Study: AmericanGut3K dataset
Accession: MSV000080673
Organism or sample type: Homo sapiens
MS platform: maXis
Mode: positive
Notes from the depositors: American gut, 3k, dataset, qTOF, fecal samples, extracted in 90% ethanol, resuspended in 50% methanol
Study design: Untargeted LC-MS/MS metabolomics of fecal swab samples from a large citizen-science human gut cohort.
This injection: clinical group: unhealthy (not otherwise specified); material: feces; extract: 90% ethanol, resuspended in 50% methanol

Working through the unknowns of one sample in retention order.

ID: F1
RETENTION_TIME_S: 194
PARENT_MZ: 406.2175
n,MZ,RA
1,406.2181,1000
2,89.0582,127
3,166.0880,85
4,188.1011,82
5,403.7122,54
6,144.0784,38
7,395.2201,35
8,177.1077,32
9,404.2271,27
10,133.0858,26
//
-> Probably not a sample metabolite as such: magnesium adduct ion, MgC16H35N4O4Cl+. Estimated probability 0.51.

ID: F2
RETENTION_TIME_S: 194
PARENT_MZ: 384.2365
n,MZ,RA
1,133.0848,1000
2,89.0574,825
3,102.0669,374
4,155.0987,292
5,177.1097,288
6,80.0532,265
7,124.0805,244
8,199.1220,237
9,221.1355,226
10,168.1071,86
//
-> Ion formula probably C20H34NO6+. A better scan would help confirm this. Some main peaks are unassigned, so the spectrum may be mixed.

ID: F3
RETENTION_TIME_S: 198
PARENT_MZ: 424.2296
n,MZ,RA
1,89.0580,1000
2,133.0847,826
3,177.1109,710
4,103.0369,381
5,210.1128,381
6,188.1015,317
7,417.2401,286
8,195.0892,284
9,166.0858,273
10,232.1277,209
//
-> Probably not a sample metabolite as such: magnesium adduct ion, MgC16H37N4O5Cl+. Estimated probability 0.66.

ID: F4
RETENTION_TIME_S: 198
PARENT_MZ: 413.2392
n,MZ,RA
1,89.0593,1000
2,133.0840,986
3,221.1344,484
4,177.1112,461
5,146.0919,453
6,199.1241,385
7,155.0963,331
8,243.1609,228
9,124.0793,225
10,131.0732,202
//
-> Probably not a sample metabolite as such: magnesium adduct ion, MgC15H39N3O6S+. Estimated probability 0.61.

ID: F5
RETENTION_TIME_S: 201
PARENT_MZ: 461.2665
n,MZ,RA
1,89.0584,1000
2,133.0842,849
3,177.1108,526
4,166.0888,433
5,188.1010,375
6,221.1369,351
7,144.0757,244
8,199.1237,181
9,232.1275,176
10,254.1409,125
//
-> By mass alone: 144.0757 C5H10N3O2+.

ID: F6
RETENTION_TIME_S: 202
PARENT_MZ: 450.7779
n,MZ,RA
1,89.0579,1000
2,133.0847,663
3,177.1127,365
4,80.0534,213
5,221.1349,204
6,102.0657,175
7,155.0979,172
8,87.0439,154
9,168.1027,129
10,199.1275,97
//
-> By mass alone: 102.0657 C3H8N3O+, 87.0439 C4H7O2+.

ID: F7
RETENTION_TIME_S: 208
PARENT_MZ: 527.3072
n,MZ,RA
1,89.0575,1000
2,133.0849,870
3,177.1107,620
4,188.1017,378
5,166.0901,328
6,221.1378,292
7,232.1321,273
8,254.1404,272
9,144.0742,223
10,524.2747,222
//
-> Ion formula probably C24H47O12+. A better scan would help confirm this. Some main peaks are unassigned, so the spectrum may be mixed.

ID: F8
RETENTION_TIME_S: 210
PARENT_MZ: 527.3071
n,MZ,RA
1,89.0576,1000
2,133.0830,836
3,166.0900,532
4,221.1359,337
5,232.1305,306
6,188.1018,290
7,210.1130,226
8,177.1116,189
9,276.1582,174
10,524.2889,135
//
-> Ion formula probably C24H47O12+. A better scan would help confirm this. Some main peaks are unassigned, so the spectrum may be mixed.

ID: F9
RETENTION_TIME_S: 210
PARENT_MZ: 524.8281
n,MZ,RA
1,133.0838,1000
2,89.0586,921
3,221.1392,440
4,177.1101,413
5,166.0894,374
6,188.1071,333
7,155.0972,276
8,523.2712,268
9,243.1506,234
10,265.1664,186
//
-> By mass alone: 89.0586 C4H9O2+. Possible markers: 89.0586 (polyethylene glycol unit).

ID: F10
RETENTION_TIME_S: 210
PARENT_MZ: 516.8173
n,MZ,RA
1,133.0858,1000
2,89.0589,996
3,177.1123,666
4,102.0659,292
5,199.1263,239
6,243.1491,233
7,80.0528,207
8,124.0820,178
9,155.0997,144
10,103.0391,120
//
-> By mass alone: 103.0391 C4H7O3+, 89.0589 C4H9O2+. Possible markers: 89.0589 (polyethylene glycol unit).

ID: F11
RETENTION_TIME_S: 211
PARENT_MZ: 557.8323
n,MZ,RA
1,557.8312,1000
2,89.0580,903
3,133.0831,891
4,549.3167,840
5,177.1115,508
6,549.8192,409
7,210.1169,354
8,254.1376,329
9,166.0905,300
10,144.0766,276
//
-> No confident match or formula.

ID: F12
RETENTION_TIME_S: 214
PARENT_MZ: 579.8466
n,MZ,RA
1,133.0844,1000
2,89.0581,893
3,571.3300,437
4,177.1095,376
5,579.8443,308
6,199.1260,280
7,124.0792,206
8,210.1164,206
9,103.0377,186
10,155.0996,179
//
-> By mass alone: 103.0377 C4H7O3+.

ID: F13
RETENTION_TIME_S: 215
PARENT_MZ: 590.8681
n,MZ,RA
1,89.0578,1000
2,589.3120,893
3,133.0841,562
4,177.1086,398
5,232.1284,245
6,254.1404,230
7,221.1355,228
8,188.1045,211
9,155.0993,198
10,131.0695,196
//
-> Not annotated.

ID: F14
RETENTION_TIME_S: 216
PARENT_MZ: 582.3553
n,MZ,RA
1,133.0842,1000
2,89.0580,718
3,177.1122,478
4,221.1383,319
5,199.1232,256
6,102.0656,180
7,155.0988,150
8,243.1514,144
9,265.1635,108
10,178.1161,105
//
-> By mass alone: 102.0656 C3H8N3O+.

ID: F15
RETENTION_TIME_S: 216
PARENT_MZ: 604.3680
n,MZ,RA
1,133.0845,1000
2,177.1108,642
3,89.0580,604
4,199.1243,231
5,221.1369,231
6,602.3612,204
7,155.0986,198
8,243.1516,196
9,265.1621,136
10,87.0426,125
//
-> Ion formula probably C30H54NO11+. A better scan would help confirm this.

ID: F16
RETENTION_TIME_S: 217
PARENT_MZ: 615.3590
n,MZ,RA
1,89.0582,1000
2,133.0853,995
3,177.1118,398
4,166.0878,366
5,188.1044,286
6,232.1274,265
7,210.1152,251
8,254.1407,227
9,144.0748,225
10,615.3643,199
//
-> Ion formula probably C28H55O14+. Another ion of the same compound would help confirm this. Some main peaks are unassigned, so the spectrum may be mixed.

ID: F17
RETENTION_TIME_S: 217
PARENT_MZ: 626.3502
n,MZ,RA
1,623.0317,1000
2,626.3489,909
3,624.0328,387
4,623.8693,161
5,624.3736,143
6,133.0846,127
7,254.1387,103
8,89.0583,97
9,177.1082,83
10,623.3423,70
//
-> Ion formula probably C30H53NNaO11+. Another ion of the same compound would help confirm this. Some main peaks are unassigned, so the spectrum may be mixed.

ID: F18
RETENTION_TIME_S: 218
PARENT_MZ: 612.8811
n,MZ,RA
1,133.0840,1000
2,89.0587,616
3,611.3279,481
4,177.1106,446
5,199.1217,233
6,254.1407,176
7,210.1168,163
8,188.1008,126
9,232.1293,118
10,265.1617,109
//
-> By mass alone: 89.0587 C4H9O2+. Possible markers: 89.0587 (polyethylene glycol unit).

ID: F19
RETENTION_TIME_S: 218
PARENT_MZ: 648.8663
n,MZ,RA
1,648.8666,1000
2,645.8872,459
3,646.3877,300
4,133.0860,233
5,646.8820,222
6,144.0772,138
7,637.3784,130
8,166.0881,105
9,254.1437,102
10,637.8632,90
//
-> By mass alone: 133.0860 C6H13O3+. Possible markers: 133.0860 (polyethylene glycol unit).

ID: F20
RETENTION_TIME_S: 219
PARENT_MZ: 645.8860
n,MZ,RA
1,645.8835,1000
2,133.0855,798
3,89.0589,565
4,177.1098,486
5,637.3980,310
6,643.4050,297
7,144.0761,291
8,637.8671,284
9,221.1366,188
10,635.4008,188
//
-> By mass alone: 144.0761 C5H10N3O2+, 89.0589 C4H9O2+. Possible markers: 89.0589 (polyethylene glycol unit).

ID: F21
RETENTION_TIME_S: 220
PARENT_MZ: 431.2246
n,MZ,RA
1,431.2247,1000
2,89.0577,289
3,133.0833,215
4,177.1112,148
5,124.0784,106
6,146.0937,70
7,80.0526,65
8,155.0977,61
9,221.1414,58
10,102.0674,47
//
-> Ion formula C19H36NaO9+; adduct and structure open. Another ion of the same compound would help confirm this.

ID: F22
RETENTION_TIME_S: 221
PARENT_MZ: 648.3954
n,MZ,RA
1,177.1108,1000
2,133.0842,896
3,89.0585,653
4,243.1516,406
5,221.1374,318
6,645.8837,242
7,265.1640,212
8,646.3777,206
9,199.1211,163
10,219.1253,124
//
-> Ion formula probably C32H58NO12+. A better scan would help confirm this. Estimated probability 0.83.
Annotated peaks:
  89.0585: C4H9O2+
  177.1108: C8H17O4+
  219.1253: C13H17NO2+•
  221.1374: C10H21O5+
  265.1640: C12H25O6+

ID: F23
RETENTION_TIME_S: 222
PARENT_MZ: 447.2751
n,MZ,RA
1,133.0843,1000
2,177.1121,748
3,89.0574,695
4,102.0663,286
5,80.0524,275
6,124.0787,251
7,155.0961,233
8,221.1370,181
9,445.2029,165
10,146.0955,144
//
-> Ion formula probably C26H39O6+. A better scan would help confirm this. Some main peaks are unassigned, so the spectrum may be mixed.

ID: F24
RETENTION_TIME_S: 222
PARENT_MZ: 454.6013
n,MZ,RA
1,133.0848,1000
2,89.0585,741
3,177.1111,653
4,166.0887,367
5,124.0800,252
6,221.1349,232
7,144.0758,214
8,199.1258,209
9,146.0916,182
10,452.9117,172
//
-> By mass alone: 146.0916 C5H12N3O2+, 144.0758 C5H10N3O2+, 89.0585 C4H9O2+. Possible markers: 89.0585 (polyethylene glycol unit).

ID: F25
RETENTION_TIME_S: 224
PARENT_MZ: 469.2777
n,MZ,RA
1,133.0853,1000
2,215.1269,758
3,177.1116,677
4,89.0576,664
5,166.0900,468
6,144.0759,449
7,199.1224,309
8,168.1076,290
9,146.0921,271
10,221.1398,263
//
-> Ion formula probably C25H41O8+. A better scan would help confirm this. Some main peaks are unassigned, so the spectrum may be mixed.

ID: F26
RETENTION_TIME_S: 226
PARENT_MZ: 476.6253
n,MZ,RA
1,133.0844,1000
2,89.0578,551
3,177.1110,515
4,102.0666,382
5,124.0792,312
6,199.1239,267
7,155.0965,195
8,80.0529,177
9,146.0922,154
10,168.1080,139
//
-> Unknown.

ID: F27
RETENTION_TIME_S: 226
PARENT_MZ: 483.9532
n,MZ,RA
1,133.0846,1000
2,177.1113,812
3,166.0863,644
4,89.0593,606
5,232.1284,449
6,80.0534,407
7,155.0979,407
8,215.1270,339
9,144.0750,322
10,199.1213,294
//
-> By mass alone: 89.0593 C4H9O2+. Possible markers: 89.0593 (polyethylene glycol unit).

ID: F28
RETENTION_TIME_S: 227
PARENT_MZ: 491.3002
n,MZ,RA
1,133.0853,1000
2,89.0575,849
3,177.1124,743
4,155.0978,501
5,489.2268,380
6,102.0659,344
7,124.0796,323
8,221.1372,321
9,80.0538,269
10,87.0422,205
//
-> Ion formula probably C28H43O7+. A better scan would help confirm this. Some main peaks are unassigned, so the spectrum may be mixed.

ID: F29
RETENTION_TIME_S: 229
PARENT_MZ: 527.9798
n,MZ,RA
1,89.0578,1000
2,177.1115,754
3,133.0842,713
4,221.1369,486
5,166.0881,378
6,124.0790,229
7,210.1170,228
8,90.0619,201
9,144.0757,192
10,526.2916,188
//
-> By mass alone: 144.0757 C5H10N3O2+.

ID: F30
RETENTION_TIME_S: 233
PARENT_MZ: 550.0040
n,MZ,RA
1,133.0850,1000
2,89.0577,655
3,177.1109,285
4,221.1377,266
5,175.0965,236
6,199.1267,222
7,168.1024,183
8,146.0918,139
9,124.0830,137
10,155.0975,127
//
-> By mass alone: 168.1024 C9H14NO2+, 146.0918 C5H12N3O2+.

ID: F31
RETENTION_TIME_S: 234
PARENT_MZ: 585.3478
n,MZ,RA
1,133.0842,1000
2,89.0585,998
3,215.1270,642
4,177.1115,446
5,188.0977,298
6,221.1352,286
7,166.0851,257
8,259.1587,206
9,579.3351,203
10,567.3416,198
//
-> Ion formula probably C27H53O13+. A better scan would help confirm this. Some main peaks are unassigned, so the spectrum may be mixed.

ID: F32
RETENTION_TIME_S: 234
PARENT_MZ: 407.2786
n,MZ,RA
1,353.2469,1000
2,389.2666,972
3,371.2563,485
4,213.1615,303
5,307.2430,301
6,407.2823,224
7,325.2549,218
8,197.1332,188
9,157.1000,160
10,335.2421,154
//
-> [M+H]+ of C24H38O5; probably 3-alpha-7-beta-12-keto, CC(CCC(=O)O)C1CCC2C3C(O)CC4CC(O)CCC4(C)C3CC(=O)C12C or a near isomer. Class: Steroids and steroid derivatives. Estimated probability 0.73.
Annotated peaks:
  157.1000: C12H13+
  197.1332: C15H17+
  307.2430: C23H31+ (loss of CH8O5)
  353.2469: C24H33O2+ (loss of 3 H2O)
  371.2563: C24H35O3+ (loss of 2 H2O)
  389.2666: C24H37O4+ (loss of H2O)
  407.2823: C24H39O5+ precursor
Chance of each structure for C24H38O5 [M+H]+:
  3-alpha-7-beta-12-keto, CC(CCC(=O)O)C1CCC2C3C(O)CC4CC(O)CCC4(C)C3CC(=O)C12C (0.23)
  CC(CCC(=O)O)C1CCC2C3C(=O)CC4CC(O)CCC4(C)C3C(O)CC12C (0.09)
  3alpha,12beta-Dihydroxy-11-oxo-5beta-cholan-24-oic Acid, CC(CCC(=O)O)C1CCC2C3CCC4CC(O)CCC4(C)C3C(=O)C(O)C12C (0.08)
  CC(CCC(=O)O)C1CC(=O)C2C3CCC4CC(O)CCC4(C)C3CC(O)C12C (0.03)
  something else (0.57)

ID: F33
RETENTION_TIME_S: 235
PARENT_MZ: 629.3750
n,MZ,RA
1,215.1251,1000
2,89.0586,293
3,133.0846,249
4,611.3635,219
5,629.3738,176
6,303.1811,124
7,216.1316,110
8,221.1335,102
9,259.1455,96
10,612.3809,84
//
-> Ion formula probably C29H57O14+. A better scan would help confirm this.

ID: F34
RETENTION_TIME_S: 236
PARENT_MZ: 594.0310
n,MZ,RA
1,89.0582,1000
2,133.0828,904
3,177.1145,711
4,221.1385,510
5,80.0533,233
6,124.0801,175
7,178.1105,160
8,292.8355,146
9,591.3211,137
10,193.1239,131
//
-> Not annotated.
